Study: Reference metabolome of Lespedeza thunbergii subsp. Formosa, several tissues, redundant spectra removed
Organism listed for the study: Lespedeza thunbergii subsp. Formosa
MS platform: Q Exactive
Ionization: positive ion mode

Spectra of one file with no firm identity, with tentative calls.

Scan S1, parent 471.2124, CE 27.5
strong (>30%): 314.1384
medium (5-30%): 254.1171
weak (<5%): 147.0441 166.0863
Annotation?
Best ion formula, uncertain: C25H31N2O7+.
Fragment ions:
- 147.0441 = C9H7O2+
- 166.0863 = C9H12NO2+
- 254.1171 = C16H16NO2+
- 314.1384 = C18H20NO4+
Possible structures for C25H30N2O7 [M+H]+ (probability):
- moexiprilat, COc1cc2c(cc1OC)CN(C(=O)C(C)NC(CCc1ccccc1)C(=O)O)C(C(=O)O)C2: 0.34
- CCOC(=O)Cc1ccc(OC)c(Oc2ccc(NC(=O)C(C)C)cc2CN2CCOC2=O)c1: 0.07
- something else: 0.59

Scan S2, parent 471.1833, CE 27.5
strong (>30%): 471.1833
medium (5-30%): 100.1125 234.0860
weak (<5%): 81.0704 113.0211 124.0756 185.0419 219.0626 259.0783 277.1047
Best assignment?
Best ion formula, uncertain: C20H32NaO11+. The call may need more than this one scan.
Fragment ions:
- 81.0704 = C6H9+
- 113.0211 = C3H6NaO3+
- 185.0419 = C6H10NaO5+
- 219.0626 = C10H12NaO4+
- 234.0860 = C11H15NaO4+•
- 259.0783 = C9H16NaO7+
- 277.1047 = C13H18NaO5+
- 471.1833 = precursor
Possible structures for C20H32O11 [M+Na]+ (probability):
- COc1cc(OC(CO)COC2OC(CO)C(O)C(O)C2O)c(OC)cc1CCCO: 0.12
- COc1cc(CCCO)cc(OC)c1OC(CO)COC1OC(CO)C(O)C(O)C1O (in silico): 0.07
- something else: 0.81

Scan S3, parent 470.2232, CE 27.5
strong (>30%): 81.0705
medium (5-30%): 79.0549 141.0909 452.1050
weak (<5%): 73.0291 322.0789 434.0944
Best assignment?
By mass alone: 141.0909 C8H13O2+, 81.0705 C6H9+, 79.0549 C6H7+. No confident formula. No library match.

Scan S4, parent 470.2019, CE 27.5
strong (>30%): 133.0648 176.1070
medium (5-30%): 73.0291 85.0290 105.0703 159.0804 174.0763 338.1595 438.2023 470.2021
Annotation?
Best ion formula, uncertain: C22H32NO10+.
Fragment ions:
- 73.0291 = C3H5O2+
- 85.0290 = C4H5O2+
- 105.0703 = C8H9+
- 133.0648 = C9H9O+
- 159.0804 = C11H11O+
- 174.0763 = C7H12NO4+
- 176.1070 = C11H14NO+
- 338.1595 = C17H24NO6+
- 470.2021 = precursor

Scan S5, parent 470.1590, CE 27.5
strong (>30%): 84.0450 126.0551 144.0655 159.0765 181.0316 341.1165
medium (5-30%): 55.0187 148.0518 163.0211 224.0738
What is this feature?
Mass differences fit C5H7NO3 to 341.1165. By mass alone: 159.0765 C6H11N2O3+, 144.0655 C6H10NO3+, 126.0551 C6H8NO2+, 84.0450 C4H6NO+. Often a marker: 84.0450 (glutamate or glutamine fragment); isomers are possible. Candidate ion formulas, none certain: C20H28N3O8S+ 0.44. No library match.

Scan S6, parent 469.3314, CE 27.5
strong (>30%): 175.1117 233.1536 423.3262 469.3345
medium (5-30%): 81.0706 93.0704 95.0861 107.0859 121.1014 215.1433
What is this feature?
[M+H]+ of C30H44O4; a weak lead is 3-oxoglycyrrhetinic acid, CC1(C(=O)O)CCC2(C)CCC3(C)C(=CC(=O)C4C5(C)CCC(=O)C(C)(C)C5CCC43C)C2C1 or something close to it. Likely class: Prenol lipids.
Fragment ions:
- 81.0706 = C6H9+
- 93.0704 = C7H9+
- 95.0861 = C7H11+
- 107.0859 = C8H11+
- 121.1014 = C9H13+
- 175.1117 = C12H15O+
- 215.1433 = C15H19O+
- 233.1536 = C15H21O2+
- 423.3262 = C29H43O2+ (CH2O2 lost)
- 469.3345 = precursor
Possible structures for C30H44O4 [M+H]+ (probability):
- 3-oxoglycyrrhetinic acid, CC1(C(=O)O)CCC2(C)CCC3(C)C(=CC(=O)C4C5(C)CCC(=O)C(C)(C)C5CCC43C)C2C1: 0.42
- CC1(C(=O)O)CCC2(C)CCC3(C)C(=CC(=O)C4C5(C)CC6OC6C(C)(C)C5CCC43C)C2C1: 0.13
- Isoglabrolide, CC12CCC3(C)CCC4(C)C(=CC(=O)C5C6(C)CCC(O)C(C)(C)C6CCC54C)C3(C1)OC2=O: 0.07
- CC1CCC2(C(=O)O)CCC3(C)C(=CC(=O)C4C5(C)CC6OC6C(C)(C)C5CCC43C)C2C1C: 0.06
- Glabrolide, CC12CC(OC1=O)C1(C)CCC3(C)C(=CC(=O)C4C5(C)CCC(O)C(C)(C)C5CCC43C)C1C2: 0.06
- something else: 0.26

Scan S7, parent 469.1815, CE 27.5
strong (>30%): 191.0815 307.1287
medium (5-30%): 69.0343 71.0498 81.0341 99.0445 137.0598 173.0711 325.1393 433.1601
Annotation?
Mass differences fit C6H10O5 to 307.1287. Candidate ion formulas, none certain: C21H29N2O10+ 0.83. Top candidate: [M+H]+ of C21H28N2O10. Assuming C21H29N2O10+: fragments: 433.1601 C21H25N2O8+, 325.1393 C15H21N2O6+, 307.1287 C15H19N2O5+, 191.0815 C10H11N2O2+, 173.0711 C10H9N2O+, 137.0598 C8H9O2+, 99.0445 C5H7O2+, 81.0341 C5H5O+, 71.0498 C4H7O+, 69.0343 C4H5O+. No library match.

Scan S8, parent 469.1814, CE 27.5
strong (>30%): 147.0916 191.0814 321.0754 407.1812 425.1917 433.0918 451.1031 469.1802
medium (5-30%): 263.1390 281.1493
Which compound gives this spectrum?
Mass differences fit CO2 to 425.1917. By mass alone: 147.0916 C9H11N2+. No confident formula. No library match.

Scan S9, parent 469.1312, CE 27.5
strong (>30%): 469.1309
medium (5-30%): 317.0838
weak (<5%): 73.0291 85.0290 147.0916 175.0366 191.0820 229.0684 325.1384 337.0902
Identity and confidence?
Likely Gaultherin, COC(=O)c1ccccc1OC1OC(COC2OCC(O)C(O)C2O)C(O)C(O)C1O or a close isomer (C19H26O12, [M+Na]+).
Fragment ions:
- 73.0291 = C3H5O2+
- 85.0290 = C4H5O2+
- 175.0366 = C8H8NaO3+
- 229.0684 = C8H14NaO6+
- 317.0838 = C11H18NaO9+
- 337.0902 = C14H18NaO8+
- 469.1309 = precursor
Possible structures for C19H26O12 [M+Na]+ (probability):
- Gaultherin, COC(=O)c1ccccc1OC1OC(COC2OCC(O)C(O)C2O)C(O)C(O)C1O: 0.46
- COC(=O)c1cccc(OC2OC(COC3OCC(O)C(O)C3O)C(O)C(O)C2O)c1 (in silico): 0.03
- something else: 0.51

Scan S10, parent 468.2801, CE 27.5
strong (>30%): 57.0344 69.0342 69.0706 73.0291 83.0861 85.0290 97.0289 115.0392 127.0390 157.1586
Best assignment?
[M+NH4]+ of C21H38O10; a weak lead is CC(C)=CCCC(C)CCOC1OC(COC2OCC(O)C(O)C2O)C(O)C(O)C1O or something close to it.
Fragment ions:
- 57.0344 = C3H5O+
- 69.0342 = C4H5O+
- 69.0706 = C5H9+
- 73.0291 = C3H5O2+
- 83.0861 = C6H11+
- 85.0290 = C4H5O2+
- 97.0289 = C5H5O2+
- 115.0392 = C5H7O3+
- 127.0390 = C6H7O3+
- 157.1586 = C10H21O+
Possible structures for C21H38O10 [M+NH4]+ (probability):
- CC(C)=CCCC(C)CCOC1OC(COC2OCC(O)C(O)C2O)C(O)C(O)C1O: 0.17
- something else: 0.83

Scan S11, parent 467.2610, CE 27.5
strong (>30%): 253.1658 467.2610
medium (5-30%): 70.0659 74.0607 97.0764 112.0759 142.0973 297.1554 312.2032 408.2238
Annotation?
By mass alone: 142.0973 C6H12N3O+, 112.0759 C6H10NO+, 97.0764 C5H9N2+, 74.0607 C3H8NO+. No confident formula. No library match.

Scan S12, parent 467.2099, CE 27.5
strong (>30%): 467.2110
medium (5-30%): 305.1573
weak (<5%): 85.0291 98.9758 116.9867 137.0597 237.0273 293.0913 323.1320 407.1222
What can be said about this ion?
Best ion formula, uncertain: C18H36NaO12+.
Fragment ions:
- 85.0291 = C4H5O2+
- 137.0597 = C8H9O2+
- 305.1573 = C12H26NaO7+
- 323.1320 = C11H24NaO9+
- 467.2110 = precursor

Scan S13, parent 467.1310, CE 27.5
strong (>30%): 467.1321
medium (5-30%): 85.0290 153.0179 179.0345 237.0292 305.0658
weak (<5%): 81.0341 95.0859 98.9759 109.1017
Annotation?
By mass alone: 109.1017 C8H13+, 95.0859 C7H11+, 85.0290 C4H5O2+, 81.0341 C5H5O+. No confident formula. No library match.

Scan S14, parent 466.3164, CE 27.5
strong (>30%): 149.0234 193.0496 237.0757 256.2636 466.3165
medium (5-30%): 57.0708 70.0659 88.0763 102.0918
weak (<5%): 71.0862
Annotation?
Candidate ion formulas, none certain: C26H44NO6+ 0.89. Assuming C26H44NO6+: assigned ions: 256.2636 C16H34NO+, 237.0757 C12H13O5+, 193.0496 C10H9O4+, 149.0234 C8H5O3+, 102.0918 C5H12NO+, 88.0763 C4H10NO+, 71.0862 C5H11+, 70.0659 C4H8N+, 57.0708 C4H9+. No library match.

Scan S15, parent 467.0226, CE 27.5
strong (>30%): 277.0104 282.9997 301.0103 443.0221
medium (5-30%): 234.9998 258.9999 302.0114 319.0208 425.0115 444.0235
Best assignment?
Candidate ion formulas, none certain: C12H18N2NaO12P2+ 0.13. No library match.

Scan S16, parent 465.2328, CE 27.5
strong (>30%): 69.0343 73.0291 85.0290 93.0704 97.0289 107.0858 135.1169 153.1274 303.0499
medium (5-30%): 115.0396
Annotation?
Best ion formula, uncertain: C21H37O11+.
Fragment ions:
- 69.0343 = C4H5O+
- 73.0291 = C3H5O2+
- 85.0290 = C4H5O2+
- 93.0704 = C7H9+
- 97.0289 = C5H5O2+
- 107.0858 = C8H11+
- 115.0396 = C5H7O3+
- 135.1169 = C10H15+
- 153.1274 = C10H17O+

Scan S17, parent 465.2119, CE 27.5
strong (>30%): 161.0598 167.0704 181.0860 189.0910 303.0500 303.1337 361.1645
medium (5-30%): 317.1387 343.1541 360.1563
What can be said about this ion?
Likely formula C24H32O9 ([M+H]+, ion C24H33O9+).
Fragment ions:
- 161.0598 = C10H9O2+
- 167.0704 = C9H11O3+
- 181.0860 = C10H13O3+
- 189.0910 = C12H13O2+
- 317.1387 = C18H21O5+
- 343.1541 = C20H23O5+
- 360.1563 = C20H24O6+•
- 361.1645 = C20H25O6+

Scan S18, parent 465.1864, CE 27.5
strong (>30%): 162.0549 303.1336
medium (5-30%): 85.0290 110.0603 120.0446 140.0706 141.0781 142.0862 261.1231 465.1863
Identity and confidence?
Mass differences fit C6H10O5 to 303.1336. Candidate ion formulas, none certain: C22H29N2O9+ 0.87. Top candidate: [M+H]+ of C22H28N2O9. Assuming C22H29N2O9+: fragment formulas: 303.1336 C16H19N2O4+, 261.1231 C14H17N2O3+, 162.0549 C9H8NO2+, 142.0862 C7H12NO2+, 140.0706 C7H10NO2+, 120.0446 C7H6NO+, 110.0603 C6H8NO+, 85.0290 C4H5O2+. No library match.

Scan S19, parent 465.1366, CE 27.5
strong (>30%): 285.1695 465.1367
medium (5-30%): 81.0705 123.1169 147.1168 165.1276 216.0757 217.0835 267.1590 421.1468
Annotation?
Likely formula C20H26O11 ([M+Na]+, ion C20H26NaO11+).
Fragment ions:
- 81.0705 = C6H9+
- 123.1169 = C9H15+
- 147.1168 = C11H15+
- 165.1276 = C11H17O+
- 216.0757 = C11H13NaO3+•
- 217.0835 = C11H14NaO3+
- 267.1590 = C15H23O4+
- 421.1468 = C19H26NaO9+ (CO2 lost)
- 465.1367 = precursor

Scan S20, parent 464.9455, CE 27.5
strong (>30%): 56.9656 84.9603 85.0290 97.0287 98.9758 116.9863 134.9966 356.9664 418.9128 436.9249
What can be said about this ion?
By mass alone: 97.0287 C5H5O2+, 85.0290 C4H5O2+. No confident formula. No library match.

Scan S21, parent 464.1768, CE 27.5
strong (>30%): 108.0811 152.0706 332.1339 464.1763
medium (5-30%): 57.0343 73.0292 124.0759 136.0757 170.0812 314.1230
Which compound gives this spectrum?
Best ion formula, uncertain: C19H30NO12+.
Fragment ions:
- 57.0343 = C3H5O+
- 73.0292 = C3H5O2+
- 108.0811 = C7H10N+
- 124.0759 = C7H10NO+
- 136.0757 = C8H10NO+
- 152.0706 = C8H10NO2+
- 170.0812 = C8H12NO3+
- 314.1230 = C14H20NO7+
- 332.1339 = C14H22NO8+
- 464.1763 = precursor

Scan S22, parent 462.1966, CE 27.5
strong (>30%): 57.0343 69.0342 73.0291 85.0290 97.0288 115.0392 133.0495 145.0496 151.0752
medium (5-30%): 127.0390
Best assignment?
[M+NH4]+ of C20H28O11; a weak lead is C=CCc1ccc(O)c(OC2OC(COC3OCC(O)C(O)C3O)C(O)C(O)C2O)c1 or something close to it. Likely class: Organooxygen compounds.
Fragment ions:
- 57.0343 = C3H5O+
- 69.0342 = C4H5O+
- 73.0291 = C3H5O2+
- 85.0290 = C4H5O2+
- 97.0288 = C5H5O2+
- 115.0392 = C5H7O3+
- 127.0390 = C6H7O3+
- 133.0495 = C5H9O4+
- 145.0496 = C6H9O4+
- 151.0752 = C9H11O2+
Possible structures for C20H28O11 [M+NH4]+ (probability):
- Forsythenside L, C=CCc1ccc(OC2OC(COC3OCC(O)C(O)C3O)C(O)C(O)C2O)c(O)c1: 0.11
- C=CCc1ccc(O)c(OC2OC(COC3OCC(O)C(O)C3O)C(O)C(O)C2O)c1: 0.11
- something else: 0.78

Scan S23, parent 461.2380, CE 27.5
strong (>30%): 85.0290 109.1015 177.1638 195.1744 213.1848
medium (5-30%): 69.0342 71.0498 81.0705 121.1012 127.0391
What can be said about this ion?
Likely formula C22H36O10 ([M+H]+, ion C22H37O10+).
Fragment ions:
- 69.0342 = C4H5O+
- 71.0498 = C4H7O+
- 81.0705 = C6H9+
- 85.0290 = C4H5O2+
- 109.1015 = C8H13+
- 121.1012 = C9H13+
- 127.0391 = C6H7O3+
- 177.1638 = C13H21+
- 195.1744 = C13H23O+
- 213.1848 = C13H25O2+

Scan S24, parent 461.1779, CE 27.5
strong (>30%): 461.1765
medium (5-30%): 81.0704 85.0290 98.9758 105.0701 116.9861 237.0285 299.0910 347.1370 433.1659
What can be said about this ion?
Best ion formula, uncertain: C22H30NaO9+.
Fragment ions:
- 81.0704 = C6H9+
- 85.0290 = C4H5O2+
- 105.0701 = C8H9+
- 461.1765 = precursor

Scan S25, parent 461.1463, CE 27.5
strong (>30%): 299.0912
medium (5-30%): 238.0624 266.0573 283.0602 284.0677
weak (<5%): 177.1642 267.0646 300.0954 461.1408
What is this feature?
[M+H]+ of C23H24O10; a weak lead is 6,4'-Dimethoxyisoflavone-7-glucoside, COc1ccc(-c2coc3cc(OC4OC(CO)C(O)C(O)C4O)c(OC)cc3c2=O)cc1 or something close to it.
Fragment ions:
- 266.0573 = C16H10O4+•
- 267.0646 = C16H11O4+
- 283.0602 = C16H11O5+
- 284.0677 = C16H12O5+•
- 299.0912 = C17H15O5+
- 461.1408 = precursor

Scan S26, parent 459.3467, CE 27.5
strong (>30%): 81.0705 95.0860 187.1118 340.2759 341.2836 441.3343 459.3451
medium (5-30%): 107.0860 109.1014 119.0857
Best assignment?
Best ion formula, uncertain: C29H47O4+.
Fragment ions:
- 81.0705 = C6H9+
- 95.0860 = C7H11+
- 107.0860 = C8H11+
- 109.1014 = C8H13+
- 119.0857 = C9H11+
- 187.1118 = C13H15O+
- 340.2759 = C24H36O+•
- 341.2836 = C24H37O+
- 459.3451 = precursor

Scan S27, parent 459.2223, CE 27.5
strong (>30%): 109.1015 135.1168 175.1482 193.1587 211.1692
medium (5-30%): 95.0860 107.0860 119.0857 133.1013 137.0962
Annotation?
[M+H]+ of C22H34O10; a weak lead is CC1=CC(=O)CC(C)(C)C1CCC(C)OC1OC(COC(=O)CC(=O)O)C(O)C(O)C1O or something close to it. Likely class: Fatty Acyls.
Fragment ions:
- 95.0860 = C7H11+
- 107.0860 = C8H11+
- 109.1015 = C8H13+
- 119.0857 = C9H11+
- 133.1013 = C10H13+
- 135.1168 = C10H15+
- 137.0962 = C9H13O+
- 175.1482 = C13H19+
- 193.1587 = C13H21O+
- 211.1692 = C13H23O2+
Possible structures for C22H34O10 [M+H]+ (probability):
- CC1=CC(=O)CC(C)(C)C1CCC(C)OC1OC(COC(=O)CC(=O)O)C(O)C(O)C1O: 0.69
- something else: 0.31

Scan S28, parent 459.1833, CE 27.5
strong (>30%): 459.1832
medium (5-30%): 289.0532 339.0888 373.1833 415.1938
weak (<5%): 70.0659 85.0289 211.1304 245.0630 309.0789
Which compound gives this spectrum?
Mass differences fit CO2 to 415.1938, C3H2O3 to 373.1833. By mass alone: 85.0289 C4H5O2+. No confident formula. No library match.

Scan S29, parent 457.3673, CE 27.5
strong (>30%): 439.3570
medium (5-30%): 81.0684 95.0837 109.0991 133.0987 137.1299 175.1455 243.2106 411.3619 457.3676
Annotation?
Mass differences fit H2O to 439.3570, CH2O2 to 411.3619. Candidate ion formulas, none certain: C30H49O3+ 0.91. Assuming C30H49O3+: main product ions: 439.3570 C30H47O2+, 411.3619 C29H47O+, 243.2106 C18H27+. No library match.

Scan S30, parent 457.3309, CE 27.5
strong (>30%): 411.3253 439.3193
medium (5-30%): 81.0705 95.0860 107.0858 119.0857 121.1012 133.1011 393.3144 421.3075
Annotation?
Composition C29H45O4+; not identified further.
Fragment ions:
- 81.0705 = C6H9+
- 95.0860 = C7H11+
- 107.0858 = C8H11+
- 119.0857 = C9H11+
- 121.1012 = C9H13+
- 133.1011 = C10H13+
- 393.3144 = C28H41O+ (CH2O2 + H2O lost)
- 411.3253 = C28H43O2+ (CH2O2 lost)
